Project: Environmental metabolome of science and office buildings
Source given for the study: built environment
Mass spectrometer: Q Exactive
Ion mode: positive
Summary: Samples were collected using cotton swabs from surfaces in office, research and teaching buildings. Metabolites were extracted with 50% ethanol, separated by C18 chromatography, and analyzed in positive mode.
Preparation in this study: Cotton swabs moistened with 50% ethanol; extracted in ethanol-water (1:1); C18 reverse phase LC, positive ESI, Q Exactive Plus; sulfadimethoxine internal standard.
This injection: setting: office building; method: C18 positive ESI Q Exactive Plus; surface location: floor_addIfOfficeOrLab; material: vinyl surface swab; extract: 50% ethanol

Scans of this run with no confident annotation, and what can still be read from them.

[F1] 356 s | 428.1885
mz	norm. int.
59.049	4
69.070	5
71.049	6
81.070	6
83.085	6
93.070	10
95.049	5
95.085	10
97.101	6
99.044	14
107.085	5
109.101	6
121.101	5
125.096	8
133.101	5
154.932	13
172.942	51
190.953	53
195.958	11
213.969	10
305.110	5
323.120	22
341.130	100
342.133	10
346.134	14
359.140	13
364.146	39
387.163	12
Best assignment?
Fragments with one fitting formula: 133.101 C10H13+, 125.096 C8H13O+, 121.101 C9H13+, 109.101 C8H13+, 99.044 C5H7O2+, 97.101 C7H13+, 95.085 C7H11+, 93.070 C7H9+, 83.085 C6H11+, 81.070 C6H9+, 71.049 C4H7O+.

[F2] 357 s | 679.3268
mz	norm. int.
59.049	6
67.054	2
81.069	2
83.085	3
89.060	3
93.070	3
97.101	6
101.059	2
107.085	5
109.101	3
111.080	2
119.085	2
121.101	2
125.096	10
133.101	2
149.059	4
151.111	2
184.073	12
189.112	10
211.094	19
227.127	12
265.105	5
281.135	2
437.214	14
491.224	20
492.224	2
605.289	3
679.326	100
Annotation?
Fragments with one fitting formula: 133.101 C10H13+, 125.096 C8H13O+, 121.101 C9H13+, 111.080 C7H11O+, 109.101 C8H13+, 107.085 C8H11+, 101.059 C5H9O2+, 97.101 C7H13+, 93.070 C7H9+, 89.060 C4H9O2+, 83.085 C6H11+, 81.069 C6H9+, 67.054 C5H7+, 59.049 C3H7O+.

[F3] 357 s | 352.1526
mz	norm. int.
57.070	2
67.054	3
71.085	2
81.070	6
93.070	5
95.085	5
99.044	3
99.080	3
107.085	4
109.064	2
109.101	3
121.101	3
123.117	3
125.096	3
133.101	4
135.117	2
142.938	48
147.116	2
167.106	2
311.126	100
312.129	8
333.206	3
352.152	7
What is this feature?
Fragments with one fitting formula: 81.070 C6H9+. Formula candidates: C15H31NO2PS2+, score 0.14.

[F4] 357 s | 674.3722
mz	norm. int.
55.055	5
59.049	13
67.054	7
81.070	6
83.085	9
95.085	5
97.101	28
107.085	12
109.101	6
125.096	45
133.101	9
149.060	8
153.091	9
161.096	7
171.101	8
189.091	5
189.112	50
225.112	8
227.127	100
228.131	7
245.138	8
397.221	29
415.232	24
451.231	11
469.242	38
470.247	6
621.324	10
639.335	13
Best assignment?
Ion formula probably C33H56NO13+. This ion alone may not settle the call.
Annotated peaks: 55.055 C4H7+; 59.049 C3H7O+; 67.054 C5H7+; 81.070 C6H9+; 83.085 C6H11+; 95.085 C7H11+; 97.101 C7H13+; 107.085 C8H11+; 109.101 C8H13+; 125.096 C8H13O+; 133.101 C10H13+; 149.060 C9H9O2+; 153.091 C9H13O2+; 161.096 C11H13O+; 171.101 C9H15O3+; 189.091 C12H13O2+; 189.112 C9H17O4+; 225.112 C12H17O4+; 227.127 C12H19O4+; 245.138 C12H21O5+; 397.221 C21H33O7+; 415.232 C21H35O8+; 451.231 C24H35O8+; 469.242 C24H37O9+; 621.324 C33H49O11+ loss of 2 H2O + NH3; 639.335 C33H51O12+ loss of H2O + NH3

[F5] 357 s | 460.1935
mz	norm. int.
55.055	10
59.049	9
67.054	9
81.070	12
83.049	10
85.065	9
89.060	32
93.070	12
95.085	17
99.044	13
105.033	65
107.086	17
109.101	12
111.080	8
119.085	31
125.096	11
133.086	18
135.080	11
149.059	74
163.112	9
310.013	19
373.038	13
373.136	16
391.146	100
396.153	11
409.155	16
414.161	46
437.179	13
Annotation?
Fragments with one fitting formula: 163.112 C11H15O+, 135.080 C9H11O+, 133.086 C6H13O3+, 125.096 C8H13O+, 119.085 C9H11+, 111.080 C7H11O+, 109.101 C8H13+, 107.086 C8H11+, 99.044 C5H7O2+, 95.085 C7H11+, 93.070 C7H9+, 89.060 C4H9O2+, 85.065 C5H9O+, 83.049 C5H7O+, 81.070 C6H9+, 67.054 C5H7+, 59.049 C3H7O+, 55.055 C4H7+.

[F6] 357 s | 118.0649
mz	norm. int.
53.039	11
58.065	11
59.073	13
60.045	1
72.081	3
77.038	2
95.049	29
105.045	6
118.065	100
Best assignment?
The ion is C8H8N+.

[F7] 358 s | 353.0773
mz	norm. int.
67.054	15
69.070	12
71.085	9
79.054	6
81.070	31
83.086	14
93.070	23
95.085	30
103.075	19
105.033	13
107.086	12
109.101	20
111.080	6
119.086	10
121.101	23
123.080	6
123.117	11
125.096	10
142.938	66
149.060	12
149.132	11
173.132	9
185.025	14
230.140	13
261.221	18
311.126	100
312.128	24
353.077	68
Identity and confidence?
Likely formula C18H18O5 ([M+K]+, ion C18H18KO5+). A better scan would help confirm this.
Annotated peaks: 67.054 C5H7+; 69.070 C5H9+; 71.085 C5H11+; 79.054 C6H7+; 81.070 C6H9+; 83.086 C6H11+; 93.070 C7H9+; 95.085 C7H11+; 103.075 C5H11O2+; 105.033 C7H5O+; 107.086 C8H11+; 109.101 C8H13+; 111.080 C7H11O+; 119.086 C9H11+; 121.101 C9H13+; 123.080 C8H11O+; 125.096 C8H13O+; 142.938 C2KO5+; 149.060 C9H9O2+; 353.077 C18H18KO5+ (precursor)

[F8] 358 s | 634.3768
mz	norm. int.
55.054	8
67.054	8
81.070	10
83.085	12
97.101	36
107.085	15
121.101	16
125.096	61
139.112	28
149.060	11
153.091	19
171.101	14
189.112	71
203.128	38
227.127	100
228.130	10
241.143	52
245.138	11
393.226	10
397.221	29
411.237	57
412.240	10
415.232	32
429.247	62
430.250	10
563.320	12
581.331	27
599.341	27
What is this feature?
Ion formula probably C31H56NO12+.
Annotated peaks: 55.054 C4H7+; 67.054 C5H7+; 81.070 C6H9+; 83.085 C6H11+; 97.101 C7H13+; 107.085 C8H11+; 121.101 C9H13+; 125.096 C8H13O+; 139.112 C9H15O+; 149.060 C9H9O2+; 153.091 C9H13O2+; 171.101 C9H15O3+; 189.112 C9H17O4+; 203.128 C10H19O4+; 227.127 C12H19O4+; 241.143 C13H21O4+; 245.138 C12H21O5+; 397.221 C21H33O7+; 411.237 C22H35O7+; 415.232 C21H35O8+; 429.247 C22H37O8+; 563.320 C31H47O9+ loss of H9NO3; 581.331 C31H49O10+ loss of 2 H2O + NH3; 599.341 C31H51O11+ loss of H2O + NH3

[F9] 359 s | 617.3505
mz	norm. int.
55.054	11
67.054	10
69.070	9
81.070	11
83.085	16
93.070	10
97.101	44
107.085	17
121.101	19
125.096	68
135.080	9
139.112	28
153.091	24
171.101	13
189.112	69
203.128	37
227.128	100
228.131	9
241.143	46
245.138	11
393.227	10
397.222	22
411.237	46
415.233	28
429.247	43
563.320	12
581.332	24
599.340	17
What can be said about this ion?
Ion formula probably C31H53O12+.
Annotated peaks: 55.054 C4H7+; 67.054 C5H7+; 69.070 C5H9+; 81.070 C6H9+; 83.085 C6H11+; 93.070 C7H9+; 97.101 C7H13+; 107.085 C8H11+; 121.101 C9H13+; 125.096 C8H13O+; 135.080 C9H11O+; 139.112 C9H15O+; 153.091 C9H13O2+; 171.101 C9H15O3+; 189.112 C9H17O4+; 203.128 C10H19O4+; 227.128 C12H19O4+; 241.143 C13H21O4+; 245.138 C12H21O5+; 393.227 C22H33O6+; 397.222 C21H33O7+; 411.237 C22H35O7+; 415.233 C21H35O8+; 429.247 C22H37O8+; 563.320 C31H47O9+ loss of 3 H2O; 581.332 C31H49O10+ loss of 2 H2O; 599.340 C31H51O11+ loss of H2O

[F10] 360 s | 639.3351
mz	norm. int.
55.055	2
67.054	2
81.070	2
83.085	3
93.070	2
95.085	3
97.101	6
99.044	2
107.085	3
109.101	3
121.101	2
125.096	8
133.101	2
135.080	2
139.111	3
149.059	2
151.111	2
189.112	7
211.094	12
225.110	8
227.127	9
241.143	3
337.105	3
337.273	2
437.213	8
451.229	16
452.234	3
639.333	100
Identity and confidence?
Ion formula probably C31H52NaO12+.
Annotated peaks: 55.055 C4H7+; 67.054 C5H7+; 81.070 C6H9+; 83.085 C6H11+; 93.070 C7H9+; 95.085 C7H11+; 97.101 C7H13+; 99.044 C5H7O2+; 107.085 C8H11+; 109.101 C8H13+; 121.101 C9H13+; 125.096 C8H13O+; 133.101 C10H13+; 135.080 C9H11O+; 139.111 C9H15O+; 149.059 C9H9O2+; 151.111 C10H15O+; 189.112 C9H17O4+; 211.094 C9H16NaO4+; 225.110 C10H18NaO4+; 227.127 C12H19O4+; 241.143 C13H21O4+; 337.273 C21H37O3+; 437.213 C21H34NaO8+; 451.229 C22H36NaO8+; 639.333 C31H52NaO12+ (precursor)

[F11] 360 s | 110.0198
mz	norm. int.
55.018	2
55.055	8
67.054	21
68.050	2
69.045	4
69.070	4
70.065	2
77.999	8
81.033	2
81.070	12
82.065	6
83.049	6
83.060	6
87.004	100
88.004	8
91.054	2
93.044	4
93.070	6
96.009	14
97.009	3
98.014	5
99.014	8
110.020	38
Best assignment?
Unknown.

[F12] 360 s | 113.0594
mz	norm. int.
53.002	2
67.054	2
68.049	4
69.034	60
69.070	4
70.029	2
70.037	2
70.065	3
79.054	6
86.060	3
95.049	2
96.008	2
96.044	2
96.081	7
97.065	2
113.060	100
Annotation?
Tentatively (Hydroxyethyl)methacrylate, C=C(C)C(=O)OCCO (C6H10O3, [M+H-H2O]+).
Possible structures for C6H10O3 [M+H-H2O]+ (probability): (Hydroxyethyl)methacrylate, C=C(C)C(=O)OCCO (0.67); none of these (0.33)
Annotated peaks: 69.034 C4H5O+ loss of C2H4O; 69.070 C5H9+ loss of CO2; 113.060 C6H9O2+ (precursor)

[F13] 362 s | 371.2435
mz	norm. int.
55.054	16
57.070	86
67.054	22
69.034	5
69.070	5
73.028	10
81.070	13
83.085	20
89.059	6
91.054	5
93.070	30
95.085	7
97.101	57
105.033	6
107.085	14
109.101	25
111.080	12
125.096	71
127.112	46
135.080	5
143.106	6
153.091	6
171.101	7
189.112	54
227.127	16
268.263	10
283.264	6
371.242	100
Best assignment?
Ion formula probably C20H35O6+.
Annotated peaks: 55.054 C4H7+; 57.070 C4H9+; 67.054 C5H7+; 69.034 C4H5O+; 69.070 C5H9+; 73.028 C3H5O2+; 81.070 C6H9+; 83.085 C6H11+; 89.059 C4H9O2+; 91.054 C7H7+; 93.070 C7H9+; 95.085 C7H11+; 97.101 C7H13+; 105.033 C7H5O+; 107.085 C8H11+; 109.101 C8H13+; 111.080 C7H11O+; 125.096 C8H13O+; 127.112 C8H15O+; 135.080 C9H11O+; 143.106 C8H15O2+; 153.091 C9H13O2+; 171.101 C9H15O3+; 189.112 C9H17O4+; 227.127 C12H19O4+; 283.264 C18H35O2+ loss of C2O4; 371.242 C20H35O6+ (precursor)

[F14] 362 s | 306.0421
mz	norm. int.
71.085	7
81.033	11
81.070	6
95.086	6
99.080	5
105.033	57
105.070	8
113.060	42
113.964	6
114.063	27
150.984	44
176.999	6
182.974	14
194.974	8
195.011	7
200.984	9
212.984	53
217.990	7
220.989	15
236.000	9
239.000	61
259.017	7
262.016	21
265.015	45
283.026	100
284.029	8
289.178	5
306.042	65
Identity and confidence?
Reads as iron adduct ion (FeC13H16NO4+).

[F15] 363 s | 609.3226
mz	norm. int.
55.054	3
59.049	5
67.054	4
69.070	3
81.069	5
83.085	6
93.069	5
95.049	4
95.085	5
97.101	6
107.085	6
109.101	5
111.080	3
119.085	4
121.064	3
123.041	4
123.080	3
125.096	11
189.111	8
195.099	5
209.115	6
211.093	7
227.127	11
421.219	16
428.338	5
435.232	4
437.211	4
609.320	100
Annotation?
Fragments with one fitting formula: 125.096 C8H13O+, 123.080 C8H11O+, 121.064 C8H9O+, 119.085 C9H11+, 111.080 C7H11O+, 109.101 C8H13+, 107.085 C8H11+, 97.101 C7H13+, 95.085 C7H11+, 95.049 C6H7O+, 93.069 C7H9+, 83.085 C6H11+, 81.069 C6H9+, 69.070 C5H9+, 67.054 C5H7+, 59.049 C3H7O+, 55.054 C4H7+.
